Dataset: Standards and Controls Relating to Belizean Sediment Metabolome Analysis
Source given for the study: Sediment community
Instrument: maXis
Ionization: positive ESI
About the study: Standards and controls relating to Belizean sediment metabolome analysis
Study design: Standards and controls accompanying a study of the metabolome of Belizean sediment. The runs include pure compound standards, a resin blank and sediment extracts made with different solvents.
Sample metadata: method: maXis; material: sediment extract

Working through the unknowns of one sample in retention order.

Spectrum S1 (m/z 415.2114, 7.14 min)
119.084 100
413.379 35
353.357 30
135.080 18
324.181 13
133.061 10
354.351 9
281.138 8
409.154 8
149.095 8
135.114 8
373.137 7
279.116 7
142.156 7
Best ion formula, uncertain: C24H31O6+. (p = 0.57).
Assigned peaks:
- 149.095 = C10H13O+
- 135.080 = C9H11O+
- 119.084 = C9H11+
Structure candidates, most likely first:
- CCc1ccc(C2OC3COC(c4ccc(CC)cc4)OC3C(C(O)CO)O2)cc1 as [M+H]+ 0.13
- Dimethyldibenzylidene sorbitol, Cc1ccc(C2OC3COC(c4ccc(C)c(C)c4)OC3C(C(O)CO)O2)cc1C as [M+H]+ 0.09
- Schizandrin, COc1cc2c(c(OC)c1OC)-c1c(cc(OC)c(OC)c1OC)CC(C)(O)C(C)C2 as [M+H-H2O]+ 0.05
- other 0.73

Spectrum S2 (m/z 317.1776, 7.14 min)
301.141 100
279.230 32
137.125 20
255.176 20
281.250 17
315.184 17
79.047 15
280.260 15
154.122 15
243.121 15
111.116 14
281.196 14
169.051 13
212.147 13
By mass alone: 111.116 C8H15+.

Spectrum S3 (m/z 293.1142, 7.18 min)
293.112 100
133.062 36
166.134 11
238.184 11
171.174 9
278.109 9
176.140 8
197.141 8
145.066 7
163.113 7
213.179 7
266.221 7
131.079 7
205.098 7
No annotation.

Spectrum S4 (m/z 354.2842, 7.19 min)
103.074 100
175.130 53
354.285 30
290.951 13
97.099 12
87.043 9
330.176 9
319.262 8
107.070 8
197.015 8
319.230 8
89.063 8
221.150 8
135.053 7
By mass alone: 107.070 C4H11O3+, 87.043 C4H7O2+.

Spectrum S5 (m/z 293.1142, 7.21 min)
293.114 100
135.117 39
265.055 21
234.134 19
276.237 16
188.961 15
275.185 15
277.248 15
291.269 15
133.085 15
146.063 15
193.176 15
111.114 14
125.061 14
By mass alone: 133.085 C6H13O3+. Commonly read as 133.085 (polyethylene glycol unit), though other structures fit.

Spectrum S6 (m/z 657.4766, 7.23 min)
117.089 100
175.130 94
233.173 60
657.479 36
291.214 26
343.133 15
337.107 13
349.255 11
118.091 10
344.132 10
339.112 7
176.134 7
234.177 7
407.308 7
Best ion formula, uncertain: C33H69O12+. A better scan would help confirm this. Some main peaks are unassigned, so the spectrum may be mixed.

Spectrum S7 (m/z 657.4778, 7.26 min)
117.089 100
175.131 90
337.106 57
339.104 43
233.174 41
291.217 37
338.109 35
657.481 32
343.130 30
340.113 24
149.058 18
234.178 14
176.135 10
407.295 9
[M+H]+ of C33H68O12, probably PPG (11), CC(O)COC(C)COC(C)COC(C)COC(C)COC(C)COC(C)COC(C)COC(C)COC(C)COC(C)CO. (p = 0.85).
Assigned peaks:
- 657.481 = C33H69O12+ (precursor)
- 233.174 = C12H25O4+
- 175.131 = C9H19O3+
- 149.058 = C9H9O2+
- 117.089 = C6H13O2+
Structure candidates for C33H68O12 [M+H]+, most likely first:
- PPG (11), CC(O)COC(C)COC(C)COC(C)COC(C)COC(C)COC(C)COC(C)COC(C)COC(C)COC(C)CO 0.85
- other 0.15

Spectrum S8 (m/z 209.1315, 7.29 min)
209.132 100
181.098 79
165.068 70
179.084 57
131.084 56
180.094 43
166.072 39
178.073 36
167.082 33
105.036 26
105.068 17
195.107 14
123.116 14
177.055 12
Best ion formula, uncertain: C16H17+. The call may need more than this one scan. Some main peaks are unassigned, so the spectrum may be mixed.

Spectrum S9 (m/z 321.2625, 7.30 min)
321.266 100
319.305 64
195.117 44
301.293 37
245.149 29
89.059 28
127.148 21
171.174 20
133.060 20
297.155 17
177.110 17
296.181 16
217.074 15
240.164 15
By mass alone: 171.174 C11H23O+, 89.059 C4H9O2+. Commonly read as 89.059 (polyethylene glycol unit), though other structures fit.

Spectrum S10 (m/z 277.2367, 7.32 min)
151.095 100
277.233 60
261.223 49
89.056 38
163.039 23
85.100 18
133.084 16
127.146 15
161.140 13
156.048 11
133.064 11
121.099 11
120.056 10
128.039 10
By mass alone: 85.100 C6H13+.

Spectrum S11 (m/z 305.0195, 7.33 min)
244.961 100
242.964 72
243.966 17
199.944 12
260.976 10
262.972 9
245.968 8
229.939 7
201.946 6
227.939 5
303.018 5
Likely inorganic or metal-containing ion. (p = 0.80)

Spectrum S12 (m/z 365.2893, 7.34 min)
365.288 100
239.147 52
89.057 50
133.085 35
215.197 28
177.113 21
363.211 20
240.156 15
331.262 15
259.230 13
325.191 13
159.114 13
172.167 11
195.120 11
Best ion formula, uncertain: C19H41O6+.

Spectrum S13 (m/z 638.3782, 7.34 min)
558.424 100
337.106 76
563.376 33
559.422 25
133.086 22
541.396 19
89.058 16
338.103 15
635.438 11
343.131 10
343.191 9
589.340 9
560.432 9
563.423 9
By mass alone: 133.086 C6H13O3+. Commonly read as 133.086 (polyethylene glycol unit), though other structures fit.

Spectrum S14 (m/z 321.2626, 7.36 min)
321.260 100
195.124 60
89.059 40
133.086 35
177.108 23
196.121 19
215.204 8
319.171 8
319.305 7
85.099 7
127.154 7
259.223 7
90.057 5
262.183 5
Likely formula C17H36O5 ([M+H]+, ion C17H37O5+).

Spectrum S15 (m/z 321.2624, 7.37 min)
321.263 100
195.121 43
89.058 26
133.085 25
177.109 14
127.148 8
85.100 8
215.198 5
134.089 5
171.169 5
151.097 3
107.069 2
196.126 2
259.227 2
Likely formula C17H36O5 ([M+H]+, ion C17H37O5+). Class: Organooxygen compounds. A better scan would help confirm this. (p = 0.88).
Assigned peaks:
- 321.263 = C17H37O5+ (precursor)
- 215.198 = C13H27O2+
- 195.121 = C8H19O5+
- 127.148 = C9H19+
- 107.069 = C4H11O3+
Structure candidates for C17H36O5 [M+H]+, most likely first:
- 2-[2-[2-(2-nonoxyethoxy)ethoxy]ethoxy]ethanol, CCCCCCCCCOCCOCCOCCOCCO 0.37
- 2-[2-[2-[2-(3-methyloctoxy)ethoxy]ethoxy]ethoxy]ethanol, CCCCCC(C)CCOCCOCCOCCOCCO 0.05
- 2-[2-[2-(2-nonan-5-yloxyethoxy)ethoxy]ethoxy]ethanol, CCCCC(CCCC)OCCOCCOCCOCCO 0.04
- 2-[2-[2-[2-(2-methyloctoxy)ethoxy]ethoxy]ethoxy]ethanol, CCCCCCC(C)COCCOCCOCCOCCO 0.04
- 2-[2-[2-(2-nonan-4-yloxyethoxy)ethoxy]ethoxy]ethanol, CCCCCC(CCC)OCCOCCOCCOCCO 0.03
- other 0.47
